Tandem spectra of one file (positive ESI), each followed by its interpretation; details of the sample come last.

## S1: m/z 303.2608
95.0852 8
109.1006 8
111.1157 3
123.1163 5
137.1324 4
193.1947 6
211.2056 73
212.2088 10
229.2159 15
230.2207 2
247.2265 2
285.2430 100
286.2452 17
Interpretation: By mass alone: 95.0852 C7H11+. No formula scored well. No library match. Eluted at 7.9 min.

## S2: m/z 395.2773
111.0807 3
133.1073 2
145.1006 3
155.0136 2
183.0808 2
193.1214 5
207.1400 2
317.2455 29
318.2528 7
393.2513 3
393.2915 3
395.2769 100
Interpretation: By mass alone: 145.1006 C11H13+, 111.0807 C7H11O+. Candidate ion formulas, none certain: C23H39O5+, score 0.17. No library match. Eluted at 7.7 min.

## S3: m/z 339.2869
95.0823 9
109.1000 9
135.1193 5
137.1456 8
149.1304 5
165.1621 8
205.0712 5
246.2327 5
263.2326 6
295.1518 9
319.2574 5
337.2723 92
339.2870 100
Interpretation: Ion formula probably C19H40NaO3+. This ion alone may not settle the call. Eluted at 8.9 min.

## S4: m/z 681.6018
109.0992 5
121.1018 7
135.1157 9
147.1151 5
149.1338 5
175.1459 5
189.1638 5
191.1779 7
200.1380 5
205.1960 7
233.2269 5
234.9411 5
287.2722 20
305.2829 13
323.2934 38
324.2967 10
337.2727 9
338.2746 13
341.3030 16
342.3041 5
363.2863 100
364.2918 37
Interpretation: The ion is C42H81O6+. This scan alone may not settle the call. (p = 0.93). Eluted at 8.4 min.
Annotated peaks: 121.1018 C9H13+; 135.1157 C10H15+; 189.1638 C14H21+; 191.1779 C14H23+; 233.2269 C17H29+; 287.2722 C21H35+; 305.2829 C21H37O+; 323.2934 C21H39O2+; 337.2727 C21H37O3+; 341.3030 C21H41O3+; 363.2863 C23H39O3+

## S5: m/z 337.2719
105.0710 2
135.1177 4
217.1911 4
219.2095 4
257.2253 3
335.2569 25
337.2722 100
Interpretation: The ion is C19H38NaO3+. This ion alone may not settle the call. Eluted at 8.1 min.

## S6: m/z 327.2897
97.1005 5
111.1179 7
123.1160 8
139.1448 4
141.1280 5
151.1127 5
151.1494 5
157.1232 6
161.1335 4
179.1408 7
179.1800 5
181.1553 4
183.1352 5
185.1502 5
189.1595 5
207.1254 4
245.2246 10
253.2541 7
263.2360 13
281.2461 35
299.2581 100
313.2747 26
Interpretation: C20H39O3+; most likely C20H38O3 as [M+H]+. No structure assigned. (p = 0.78). Eluted at 9.8 min.
Annotated peaks: 97.1005 C7H13+; 123.1160 C9H15+; 141.1280 C9H17O+; 179.1800 C13H23+; 245.2246 C18H29+; 263.2360 C18H31O+; 281.2461 C18H33O2+; 299.2581 C18H35O3+; 313.2747 C19H37O3+

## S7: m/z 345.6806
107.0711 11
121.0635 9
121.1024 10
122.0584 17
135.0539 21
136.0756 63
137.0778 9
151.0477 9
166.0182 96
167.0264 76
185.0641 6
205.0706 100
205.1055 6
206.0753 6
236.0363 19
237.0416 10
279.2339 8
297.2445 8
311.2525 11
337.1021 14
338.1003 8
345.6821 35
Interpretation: By mass alone: 136.0756 C8H10NO+. Possible markers: 136.0756 (tyrosine immonium). No formula scored well. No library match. Eluted at 8.6 min.

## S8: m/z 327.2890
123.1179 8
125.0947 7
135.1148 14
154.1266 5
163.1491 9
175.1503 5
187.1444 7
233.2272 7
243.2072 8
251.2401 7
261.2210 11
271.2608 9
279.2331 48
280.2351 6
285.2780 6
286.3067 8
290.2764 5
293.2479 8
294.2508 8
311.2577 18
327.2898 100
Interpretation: Ion formula probably C20H39O3+. Eluted at 9.4 min.

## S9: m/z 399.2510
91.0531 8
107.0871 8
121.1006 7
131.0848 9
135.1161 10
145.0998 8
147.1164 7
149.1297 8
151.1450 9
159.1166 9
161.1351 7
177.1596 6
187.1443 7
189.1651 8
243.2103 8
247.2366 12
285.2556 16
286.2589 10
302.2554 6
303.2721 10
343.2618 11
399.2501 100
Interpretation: Ion formula probably C23H36NaO4+. (p = 0.61). Eluted at 8.9 min.
Annotated peaks: 91.0531 C7H7+; 121.1006 C9H13+; 131.0848 C10H11+; 135.1161 C10H15+; 147.1164 C11H15+; 159.1166 C12H15+; 243.2103 C18H27+; 399.2501 C23H36NaO4+ (precursor)

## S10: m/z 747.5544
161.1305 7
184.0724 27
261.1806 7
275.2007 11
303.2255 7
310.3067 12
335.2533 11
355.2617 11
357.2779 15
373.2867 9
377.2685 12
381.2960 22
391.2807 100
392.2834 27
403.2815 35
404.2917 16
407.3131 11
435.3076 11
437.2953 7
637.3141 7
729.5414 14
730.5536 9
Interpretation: Losses from the precursor: H2O to 729.5414. No formula scored well. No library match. Eluted at 9.8 min.

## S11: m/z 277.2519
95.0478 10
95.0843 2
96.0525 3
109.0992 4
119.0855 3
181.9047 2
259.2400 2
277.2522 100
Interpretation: The ion is C19H33O+. This scan alone may not settle the call. Eluted at 9.6 min.

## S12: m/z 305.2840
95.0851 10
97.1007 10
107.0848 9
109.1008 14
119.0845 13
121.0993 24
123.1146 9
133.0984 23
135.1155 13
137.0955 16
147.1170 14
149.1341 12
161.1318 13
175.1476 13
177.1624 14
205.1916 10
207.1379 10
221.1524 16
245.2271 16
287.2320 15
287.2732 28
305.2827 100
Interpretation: The ion is C21H37O+. Eluted at 9.3 min.

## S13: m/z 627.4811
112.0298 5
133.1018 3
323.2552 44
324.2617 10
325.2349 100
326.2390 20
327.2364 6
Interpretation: Ion formula probably C34H68NaO8+. (p = 0.76). Eluted at 8.0 min.
Annotated peaks: 323.2552 C18H36NaO3+

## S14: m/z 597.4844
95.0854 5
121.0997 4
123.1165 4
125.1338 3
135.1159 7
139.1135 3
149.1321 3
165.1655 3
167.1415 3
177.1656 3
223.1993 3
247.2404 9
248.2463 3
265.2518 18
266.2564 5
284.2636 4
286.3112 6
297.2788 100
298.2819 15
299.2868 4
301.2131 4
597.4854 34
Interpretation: By mass alone: 135.1159 C10H15+, 95.0854 C7H11+. No formula scored well. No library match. Eluted at 9.9 min.

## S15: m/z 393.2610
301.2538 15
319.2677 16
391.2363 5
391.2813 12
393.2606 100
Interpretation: The ion is C21H38NaO5+. This ion alone may not settle the call. Eluted at 9.0 min.

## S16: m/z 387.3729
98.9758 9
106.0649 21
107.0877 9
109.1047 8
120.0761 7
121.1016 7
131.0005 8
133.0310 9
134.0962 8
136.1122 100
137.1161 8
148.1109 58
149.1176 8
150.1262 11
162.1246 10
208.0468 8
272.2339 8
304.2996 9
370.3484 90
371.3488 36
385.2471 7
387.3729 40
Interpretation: By mass alone: 149.1176 C7H17O3+, 148.1109 C10H14N+, 136.1122 C9H14N+, 134.0962 C9H12N+, 121.1016 C9H13+, 106.0649 C7H8N+. No formula scored well. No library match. Eluted at 8.7 min.

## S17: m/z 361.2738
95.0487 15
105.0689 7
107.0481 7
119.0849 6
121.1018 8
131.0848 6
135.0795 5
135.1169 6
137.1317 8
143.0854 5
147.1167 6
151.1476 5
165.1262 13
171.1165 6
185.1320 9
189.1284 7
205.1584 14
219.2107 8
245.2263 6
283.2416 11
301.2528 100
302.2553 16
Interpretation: Ion formula probably C23H37O3+. (p = 0.78). Eluted at 9.2 min.
Annotated peaks: 95.0487 C6H7O+; 105.0689 C8H9+; 107.0481 C7H7O+; 119.0849 C9H11+; 121.1018 C9H13+; 131.0848 C10H11+; 135.0795 C9H11O+; 135.1169 C10H15+; 137.1317 C10H17+; 143.0854 C11H11+; 147.1167 C11H15+; 151.1476 C11H19+; 165.1262 C11H17O+; 171.1165 C13H15+; 185.1320 C14H17+; 205.1584 C14H21O+; 219.2107 C16H27+; 245.2263 C18H29+; 283.2416 C21H31+; 301.2528 C21H33O+

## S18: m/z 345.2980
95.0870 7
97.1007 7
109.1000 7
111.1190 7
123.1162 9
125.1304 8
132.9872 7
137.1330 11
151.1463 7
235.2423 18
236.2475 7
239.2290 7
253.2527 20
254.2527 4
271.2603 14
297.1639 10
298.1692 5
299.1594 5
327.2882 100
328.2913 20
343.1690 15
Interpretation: Candidate ion formulas, none certain: C20H41O4+, score 0.80. The first would be C20H40O4 as [M+H]+. If C20H41O4+: peaks explained: 327.2882 C20H39O3+, 253.2527 C17H33O+, 235.2423 C17H31+, 137.1330 C10H17+, 123.1162 C9H15+, 109.1000 C8H13+, 97.1007 C7H13+. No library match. Eluted at 9.6 min.

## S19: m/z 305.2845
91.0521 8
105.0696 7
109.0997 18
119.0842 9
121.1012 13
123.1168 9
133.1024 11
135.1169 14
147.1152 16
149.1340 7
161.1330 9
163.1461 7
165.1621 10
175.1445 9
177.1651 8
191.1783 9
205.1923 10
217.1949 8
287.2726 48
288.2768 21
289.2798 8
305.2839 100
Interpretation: The ion is C21H37O+. This scan alone may not settle the call. Eluted at 8.3 min.

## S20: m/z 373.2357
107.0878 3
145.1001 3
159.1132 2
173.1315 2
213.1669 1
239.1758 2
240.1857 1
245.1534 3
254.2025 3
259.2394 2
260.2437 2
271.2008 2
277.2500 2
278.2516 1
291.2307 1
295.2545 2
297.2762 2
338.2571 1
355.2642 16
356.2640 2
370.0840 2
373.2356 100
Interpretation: By mass alone: 173.1315 C13H17+, 145.1001 C11H13+. No formula scored well. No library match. Eluted at 8.5 min.

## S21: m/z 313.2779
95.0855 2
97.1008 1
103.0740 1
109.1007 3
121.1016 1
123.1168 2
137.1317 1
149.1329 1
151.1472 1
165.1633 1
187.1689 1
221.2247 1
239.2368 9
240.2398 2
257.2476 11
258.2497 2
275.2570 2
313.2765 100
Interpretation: By mass alone: 109.1007 C8H13+, 97.1008 C7H13+, 95.0855 C7H11+. No formula scored well. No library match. Eluted at 9.1 min.

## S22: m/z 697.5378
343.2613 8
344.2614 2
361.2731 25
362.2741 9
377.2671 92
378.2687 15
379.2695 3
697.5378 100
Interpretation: Ion formula probably C42H74NaO6+. (p = 0.72). Eluted at 8.6 min.
Annotated peaks: 361.2731 C23H37O3+; 697.5378 C42H74NaO6+ (precursor)

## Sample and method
Source: Homo sapiens
MS platform: maXis
Study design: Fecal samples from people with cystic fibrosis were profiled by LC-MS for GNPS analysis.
Clinical group: cystic fibrosis
Material: feces
Study: CF Fecal study
